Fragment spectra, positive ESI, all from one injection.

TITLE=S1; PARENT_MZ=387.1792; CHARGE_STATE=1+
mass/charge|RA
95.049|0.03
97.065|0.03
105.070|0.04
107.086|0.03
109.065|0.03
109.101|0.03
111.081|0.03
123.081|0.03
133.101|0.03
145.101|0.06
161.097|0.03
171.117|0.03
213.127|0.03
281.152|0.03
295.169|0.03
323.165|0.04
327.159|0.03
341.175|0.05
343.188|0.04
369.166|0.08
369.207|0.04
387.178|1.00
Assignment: Ion formula probably C20H28NaO6+. This scan alone may not settle the call. Estimated probability 0.80. RT 7.7 min.
Annotated peaks: 387.178 = C20H28NaO6+ precursor; 369.166 = C20H26NaO5+ (H2O lost); 343.188 = C19H28NaO4+ (CO2 lost); 327.159 = C20H23O4+ (H5NaO2 lost); 295.169 = C20H23O2+ (H5NaO4 lost); 281.152 = C17H22NaO2+; 213.127 = C15H17O+; 171.117 = C13H15+; 161.097 = C11H13O+; 145.101 = C11H13+; 133.101 = C10H13+; 111.081 = C7H11O+; 109.101 = C8H13+; 109.065 = C7H9O+; 107.086 = C8H11+; 105.070 = C8H9+; 97.065 = C6H9O+; 95.049 = C6H7O+

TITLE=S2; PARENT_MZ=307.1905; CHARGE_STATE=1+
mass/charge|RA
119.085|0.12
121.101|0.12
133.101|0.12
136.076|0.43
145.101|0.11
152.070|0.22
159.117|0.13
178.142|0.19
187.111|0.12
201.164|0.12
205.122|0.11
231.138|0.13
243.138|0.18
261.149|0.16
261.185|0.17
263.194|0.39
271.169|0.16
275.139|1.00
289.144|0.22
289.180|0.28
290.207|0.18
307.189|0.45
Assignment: Composition C18H27O4+; not identified further. RT 7.2 min.

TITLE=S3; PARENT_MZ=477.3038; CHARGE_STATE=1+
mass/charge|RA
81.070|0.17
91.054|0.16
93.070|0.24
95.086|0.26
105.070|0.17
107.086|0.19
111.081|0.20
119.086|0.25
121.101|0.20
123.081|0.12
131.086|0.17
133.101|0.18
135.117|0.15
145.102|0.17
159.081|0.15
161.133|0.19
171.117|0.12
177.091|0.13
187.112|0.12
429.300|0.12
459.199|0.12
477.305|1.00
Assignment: Ion formula probably C22H46NaO9+. This ion alone may not settle the call. Estimated probability 0.74. RT 6.6 min.
Annotated peaks: 477.305 = C22H46NaO9+ precursor; 187.112 = C13H15O+; 177.091 = C11H13O2+; 171.117 = C13H15+; 161.133 = C12H17+; 159.081 = C11H11O+; 145.102 = C11H13+; 135.117 = C10H15+; 133.101 = C10H13+; 131.086 = C10H11+; 121.101 = C9H13+; 119.086 = C9H11+; 111.081 = C7H11O+; 107.086 = C8H11+; 105.070 = C8H9+; 95.086 = C7H11+; 93.070 = C7H9+; 91.054 = C7H7+; 81.070 = C6H9+

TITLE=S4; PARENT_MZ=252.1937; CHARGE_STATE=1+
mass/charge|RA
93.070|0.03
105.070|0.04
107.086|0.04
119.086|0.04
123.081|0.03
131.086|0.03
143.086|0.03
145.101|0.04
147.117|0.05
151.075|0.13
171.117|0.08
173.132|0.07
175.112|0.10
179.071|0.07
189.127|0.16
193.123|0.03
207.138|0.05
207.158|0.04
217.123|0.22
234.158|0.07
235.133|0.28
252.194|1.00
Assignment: Composition C13H27NNaO2+; not identified further. This ion alone may not settle the call. RT 7.6 min.

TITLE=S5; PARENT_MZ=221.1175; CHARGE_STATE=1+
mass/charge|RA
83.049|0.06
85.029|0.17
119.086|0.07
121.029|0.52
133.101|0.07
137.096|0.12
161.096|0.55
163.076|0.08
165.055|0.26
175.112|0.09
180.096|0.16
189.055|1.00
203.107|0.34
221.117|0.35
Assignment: Likely formula C13H16O3 ([M+H]+, ion C13H17O3+). Estimated probability 0.84. RT 6.6 min.
Annotated peaks: 221.117 = C13H17O3+ precursor; 203.107 = C13H15O2+ (H2O lost); 175.112 = C12H15O+ (CH2O2 lost); 165.055 = C9H9O3+ (C4H8 lost); 163.076 = C10H11O2+ (C3H6O lost); 161.096 = C11H13O+ (C2H4O2 lost); 137.096 = C9H13O+ (C4H4O2 lost); 133.101 = C10H13+ (C3H4O3 lost); 121.029 = C7H5O2+; 119.086 = C9H11+; 85.029 = C4H5O2+; 83.049 = C5H7O+

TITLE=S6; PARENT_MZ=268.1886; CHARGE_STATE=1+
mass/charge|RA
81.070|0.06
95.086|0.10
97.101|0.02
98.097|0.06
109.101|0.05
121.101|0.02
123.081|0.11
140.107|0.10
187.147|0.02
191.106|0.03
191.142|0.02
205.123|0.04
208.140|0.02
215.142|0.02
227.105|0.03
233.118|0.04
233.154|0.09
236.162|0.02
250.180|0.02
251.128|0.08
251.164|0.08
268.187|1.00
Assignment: Neutral losses: CH4O to 236.162. By mass alone: 121.101 C9H13+, 98.097 C6H12N+, 97.101 C7H13+. No formula scored well. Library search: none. RT 7.7 min.

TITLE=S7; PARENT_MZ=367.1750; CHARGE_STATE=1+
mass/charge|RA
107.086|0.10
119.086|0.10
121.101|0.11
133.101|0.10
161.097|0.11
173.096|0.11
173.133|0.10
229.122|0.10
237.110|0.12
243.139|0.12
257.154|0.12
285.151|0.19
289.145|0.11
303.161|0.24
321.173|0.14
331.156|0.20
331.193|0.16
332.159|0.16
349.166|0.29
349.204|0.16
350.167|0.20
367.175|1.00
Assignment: Likely formula C19H26O7 ([M+H]+, ion C19H27O7+). This scan alone may not settle the call. Estimated probability 0.87. RT 6.7 min.
Annotated peaks: 367.175 = C19H27O7+ precursor; 257.154 = C17H21O2+; 243.139 = C16H19O2+; 229.122 = C15H17O2+; 173.133 = C13H17+; 173.096 = C12H13O+; 161.097 = C11H13O+; 133.101 = C10H13+; 121.101 = C9H13+; 119.086 = C9H11+; 107.086 = C8H11+

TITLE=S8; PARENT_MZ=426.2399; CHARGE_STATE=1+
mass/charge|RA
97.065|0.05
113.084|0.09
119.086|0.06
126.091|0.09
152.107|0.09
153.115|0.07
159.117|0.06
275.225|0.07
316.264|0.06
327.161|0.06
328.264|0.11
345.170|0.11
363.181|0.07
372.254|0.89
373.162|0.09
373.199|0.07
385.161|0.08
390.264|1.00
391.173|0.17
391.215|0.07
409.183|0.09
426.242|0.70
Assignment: Neutral losses: HCl to 390.264, H3PO4 to 328.264. By mass alone: 159.117 C12H15+, 152.107 C9H14NO+, 126.091 C7H12NO+, 119.086 C9H11+, 97.065 C6H9O+. No formula scored well. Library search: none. RT 7.3 min.

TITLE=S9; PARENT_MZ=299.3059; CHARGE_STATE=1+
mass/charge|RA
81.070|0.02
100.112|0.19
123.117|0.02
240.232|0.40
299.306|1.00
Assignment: Likely formula C18H38N2O ([M+H]+, ion C18H39N2O+). Estimated probability 0.77. RT 7.4 min.
Annotated peaks: 299.306 = C18H39N2O+ precursor; 240.232 = C15H30NO+ (C3H9N lost); 123.117 = C9H15+; 100.112 = C6H14N+; 81.070 = C6H9+

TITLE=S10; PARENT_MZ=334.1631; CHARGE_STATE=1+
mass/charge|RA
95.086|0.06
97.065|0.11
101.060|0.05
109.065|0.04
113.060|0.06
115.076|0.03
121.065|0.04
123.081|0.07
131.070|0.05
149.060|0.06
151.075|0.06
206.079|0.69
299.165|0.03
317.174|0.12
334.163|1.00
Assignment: Ion formula probably C16H25NNaO5+. This ion alone may not settle the call. Estimated probability 0.82. RT 7.0 min.
Annotated peaks: 334.163 = C16H25NNaO5+ precursor; 206.079 = C9H13NNaO3+; 151.075 = C9H11O2+; 149.060 = C9H9O2+; 131.070 = C6H11O3+; 121.065 = C8H9O+; 115.076 = C6H11O2+; 113.060 = C6H9O2+; 109.065 = C7H9O+; 101.060 = C5H9O2+; 97.065 = C6H9O+; 95.086 = C7H11+

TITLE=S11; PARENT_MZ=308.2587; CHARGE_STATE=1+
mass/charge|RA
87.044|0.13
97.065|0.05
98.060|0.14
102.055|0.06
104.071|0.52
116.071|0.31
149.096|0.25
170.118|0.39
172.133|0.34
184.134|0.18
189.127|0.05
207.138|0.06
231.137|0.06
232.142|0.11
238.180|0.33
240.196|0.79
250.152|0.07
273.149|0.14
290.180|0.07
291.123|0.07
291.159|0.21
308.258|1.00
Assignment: Ion formula probably C19H34NO2+. Estimated probability 0.79. RT 7.1 min.
Annotated peaks: 308.258 = C19H34NO2+ precursor; 240.196 = C14H26NO2+ (C5H8 lost); 238.180 = C14H24NO2+ (C5H10 lost); 207.138 = C13H19O2+; 184.134 = C10H18NO2+; 172.133 = C9H18NO2+; 170.118 = C9H16NO2+; 149.096 = C10H13O+; 116.071 = C5H10NO2+; 104.071 = C4H10NO2+; 102.055 = C4H8NO2+; 98.060 = C5H8NO+; 97.065 = C6H9O+; 87.044 = C4H7O2+

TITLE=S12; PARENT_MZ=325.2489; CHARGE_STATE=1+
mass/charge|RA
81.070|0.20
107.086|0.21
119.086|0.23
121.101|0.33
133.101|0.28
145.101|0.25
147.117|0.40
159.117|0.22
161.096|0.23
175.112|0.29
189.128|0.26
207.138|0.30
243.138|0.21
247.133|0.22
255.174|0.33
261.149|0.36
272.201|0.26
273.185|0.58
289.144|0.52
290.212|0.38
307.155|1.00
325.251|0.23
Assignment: Ion formula probably C18H33N2O3+. The call may need more than this one scan. Estimated probability 0.58. RT 7.0 min.
Annotated peaks: 325.251 = C18H33N2O3+ precursor; 290.212 = C18H28NO2+ (H2O + NH3 lost); 272.201 = C18H26NO+ (2 H2O + NH3 lost); 207.138 = C13H19O2+; 175.112 = C12H15O+; 161.096 = C11H13O+; 159.117 = C12H15+; 147.117 = C11H15+; 145.101 = C11H13+; 133.101 = C10H13+; 121.101 = C9H13+; 119.086 = C9H11+; 107.086 = C8H11+; 81.070 = C6H9+

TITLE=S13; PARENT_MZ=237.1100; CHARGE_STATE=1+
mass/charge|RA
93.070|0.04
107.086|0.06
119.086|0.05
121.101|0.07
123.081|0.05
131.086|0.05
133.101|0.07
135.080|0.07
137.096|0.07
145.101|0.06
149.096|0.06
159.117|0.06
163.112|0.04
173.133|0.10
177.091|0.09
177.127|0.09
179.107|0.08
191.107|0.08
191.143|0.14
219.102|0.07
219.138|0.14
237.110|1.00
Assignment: Ion formula probably C11H18NaO4+. Estimated probability 0.59. RT 7.5 min.
Annotated peaks: 237.110 = C11H18NaO4+ precursor; 179.107 = C11H15O2+ (H3NaO2 lost); 177.091 = C11H13O2+ (H5NaO2 lost); 163.112 = C11H15O+ (H3NaO3 lost); 149.096 = C10H13O+ (CH5NaO3 lost); 145.101 = C11H13+ (H5NaO4 lost); 137.096 = C9H13O+; 135.080 = C9H11O+; 133.101 = C10H13+; 131.086 = C10H11+; 121.101 = C9H13+; 119.086 = C9H11+; 107.086 = C8H11+; 93.070 = C7H9+

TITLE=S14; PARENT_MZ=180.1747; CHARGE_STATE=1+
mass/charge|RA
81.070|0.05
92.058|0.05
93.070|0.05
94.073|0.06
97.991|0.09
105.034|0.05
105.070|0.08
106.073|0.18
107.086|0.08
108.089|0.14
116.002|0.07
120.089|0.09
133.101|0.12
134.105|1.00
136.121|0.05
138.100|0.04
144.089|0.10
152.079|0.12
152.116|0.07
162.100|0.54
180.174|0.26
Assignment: Ion formula probably C12H22N+. Possibly formed in the source. RT 7.4 min.

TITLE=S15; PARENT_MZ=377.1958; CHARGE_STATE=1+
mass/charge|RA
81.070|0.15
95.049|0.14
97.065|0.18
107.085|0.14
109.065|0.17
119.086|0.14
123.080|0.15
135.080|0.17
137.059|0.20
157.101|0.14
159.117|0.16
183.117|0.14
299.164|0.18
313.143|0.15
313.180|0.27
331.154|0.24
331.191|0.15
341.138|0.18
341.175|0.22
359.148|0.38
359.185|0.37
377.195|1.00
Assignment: Likely formula C21H28O6 ([M+H]+, ion C21H29O6+). Estimated probability 0.89. RT 7.3 min.
Annotated peaks: 377.195 = C21H29O6+ precursor; 359.185 = C21H27O5+ (H2O lost); 341.175 = C21H25O4+ (2 H2O lost); 331.191 = C20H27O4+ (CH2O2 lost); 331.154 = C19H23O5+ (C2H6O lost); 313.180 = C20H25O3+ (CH2O2 + H2O lost); 313.143 = C19H21O4+ (C2H8O2 lost); 299.164 = C19H23O3+ (C2H6O3 lost); 183.117 = C14H15+; 159.117 = C12H15+; 157.101 = C12H13+; 137.059 = C8H9O2+; 135.080 = C9H11O+; 119.086 = C9H11+; 109.065 = C7H9O+; 107.085 = C8H11+; 97.065 = C6H9O+; 95.049 = C6H7O+; 81.070 = C6H9+

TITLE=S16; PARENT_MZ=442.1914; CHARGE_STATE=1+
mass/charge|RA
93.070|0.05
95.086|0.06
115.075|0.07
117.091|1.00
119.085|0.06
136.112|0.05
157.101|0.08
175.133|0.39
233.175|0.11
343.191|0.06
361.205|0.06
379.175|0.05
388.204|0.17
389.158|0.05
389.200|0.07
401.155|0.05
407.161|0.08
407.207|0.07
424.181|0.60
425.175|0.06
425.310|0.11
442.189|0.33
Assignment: Neutral losses: H2O to 424.181. By mass alone: 157.101 C12H13+, 119.085 C9H11+, 117.091 C6H13O2+, 115.075 C6H11O2+, 95.086 C7H11+. No formula scored well. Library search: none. RT 7.0 min.

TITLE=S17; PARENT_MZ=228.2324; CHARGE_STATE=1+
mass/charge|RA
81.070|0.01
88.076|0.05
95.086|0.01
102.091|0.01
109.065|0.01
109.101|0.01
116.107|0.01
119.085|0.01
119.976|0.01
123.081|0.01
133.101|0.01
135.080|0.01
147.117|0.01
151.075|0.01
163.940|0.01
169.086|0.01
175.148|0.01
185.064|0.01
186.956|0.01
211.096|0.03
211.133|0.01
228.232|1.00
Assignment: Likely formula C14H29NO ([M+H]+, ion C14H30NO+). RT 7.8 min.

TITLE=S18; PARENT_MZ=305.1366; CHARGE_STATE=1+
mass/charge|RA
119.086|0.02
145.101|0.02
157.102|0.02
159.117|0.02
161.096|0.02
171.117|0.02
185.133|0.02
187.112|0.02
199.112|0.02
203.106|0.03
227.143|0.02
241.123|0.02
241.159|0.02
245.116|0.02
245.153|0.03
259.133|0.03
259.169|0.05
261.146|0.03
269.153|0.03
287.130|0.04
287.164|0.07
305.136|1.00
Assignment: Ion formula probably C15H22NaO5+. Estimated probability 0.72. RT 6.8 min.
Annotated peaks: 305.136 = C15H22NaO5+ precursor; 261.146 = C14H22NaO3+ (CO2 lost); 245.116 = C13H18NaO3+ (C2H4O2 lost); 199.112 = C14H15O+; 187.112 = C13H15O+; 185.133 = C14H17+; 171.117 = C13H15+; 161.096 = C11H13O+; 159.117 = C12H15+; 157.102 = C12H13+; 145.101 = C11H13+; 119.086 = C9H11+

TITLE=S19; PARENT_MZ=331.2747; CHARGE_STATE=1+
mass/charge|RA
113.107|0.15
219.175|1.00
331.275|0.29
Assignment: Likely formula C21H34N2O ([M+H]+, ion C21H35N2O+). Estimated probability 0.72. RT 6.8 min.
Annotated peaks: 331.275 = C21H35N2O+ precursor; 219.175 = C15H23O+; 113.107 = C6H13N2+

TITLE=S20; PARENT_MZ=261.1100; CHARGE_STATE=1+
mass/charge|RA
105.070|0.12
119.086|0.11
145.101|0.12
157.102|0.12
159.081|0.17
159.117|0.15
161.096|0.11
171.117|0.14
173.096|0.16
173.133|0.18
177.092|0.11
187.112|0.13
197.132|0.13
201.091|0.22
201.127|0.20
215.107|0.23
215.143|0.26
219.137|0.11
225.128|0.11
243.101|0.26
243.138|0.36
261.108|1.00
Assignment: Neutral losses: H2O to 243.101. By mass alone: 159.117 C12H15+, 145.101 C11H13+, 119.086 C9H11+, 105.070 C8H9+. No formula scored well. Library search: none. RT 7.6 min.

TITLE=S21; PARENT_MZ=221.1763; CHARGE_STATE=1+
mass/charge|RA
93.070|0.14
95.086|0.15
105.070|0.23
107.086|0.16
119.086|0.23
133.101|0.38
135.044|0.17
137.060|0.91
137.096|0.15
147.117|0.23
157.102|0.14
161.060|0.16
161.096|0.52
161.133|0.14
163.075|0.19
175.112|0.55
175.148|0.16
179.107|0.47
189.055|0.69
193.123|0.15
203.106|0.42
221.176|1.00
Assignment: By mass alone: 161.133 C12H17+, 147.117 C11H15+. No formula scored well. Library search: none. RT 7.1 min.

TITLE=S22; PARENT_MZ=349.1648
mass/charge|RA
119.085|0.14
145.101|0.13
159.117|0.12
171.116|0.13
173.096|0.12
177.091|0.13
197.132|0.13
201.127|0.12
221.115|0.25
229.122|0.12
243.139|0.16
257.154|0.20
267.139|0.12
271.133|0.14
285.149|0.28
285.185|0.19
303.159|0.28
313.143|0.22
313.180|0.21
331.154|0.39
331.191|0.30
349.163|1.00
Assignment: Neutral losses: H2O to 331.154, 2 H2O to 313.143, CH2O2 to 303.159, CH2O2 + H2O to 285.149. By mass alone: 171.116 C13H15+, 159.117 C12H15+, 145.101 C11H13+, 119.085 C9H11+. No formula scored well. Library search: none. RT 7.1 min.

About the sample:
Source given for the study: environmental samples
Mass spectrometer: Q Exactive
Preparation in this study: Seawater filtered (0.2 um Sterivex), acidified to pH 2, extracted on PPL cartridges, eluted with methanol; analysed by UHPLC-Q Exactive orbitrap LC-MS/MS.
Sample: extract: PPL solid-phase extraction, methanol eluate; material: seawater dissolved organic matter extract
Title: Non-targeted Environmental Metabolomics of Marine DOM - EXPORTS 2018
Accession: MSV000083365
